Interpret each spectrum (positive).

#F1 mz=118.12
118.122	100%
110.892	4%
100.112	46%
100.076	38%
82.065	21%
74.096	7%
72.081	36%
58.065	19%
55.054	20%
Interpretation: Low-mass fragments fit 74.096 C4H12N+, 72.081 C4H10N+, 58.065 C3H8N+. No confident formula. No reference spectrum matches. Retention 15.0 min.

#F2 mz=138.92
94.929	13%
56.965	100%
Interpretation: Reads as inorganic or metal-containing ion. Retention 15.0 min.

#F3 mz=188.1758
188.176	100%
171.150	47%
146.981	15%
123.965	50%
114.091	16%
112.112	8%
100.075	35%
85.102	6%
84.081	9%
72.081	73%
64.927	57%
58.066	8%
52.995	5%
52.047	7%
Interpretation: Low-mass fragments fit 171.150 C9H19N2O+, 114.091 C6H12NO+, 112.112 C7H14N+, 100.075 C5H10NO+, 84.081 C5H10N+, 72.081 C4H10N+, 58.066 C3H8N+. No confident formula. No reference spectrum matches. Retention 15.1 min.

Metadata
Organism or sample type: Homo sapiens
Instrument: Q Exactive
Extract: chloroform/methanol/water (1:3:1)
Material: urine
Smoking: NonSmoker
Clinical group: resistant hypertension patients
Method: pHILIC, Q Exactive, positive mode MS/MS
Data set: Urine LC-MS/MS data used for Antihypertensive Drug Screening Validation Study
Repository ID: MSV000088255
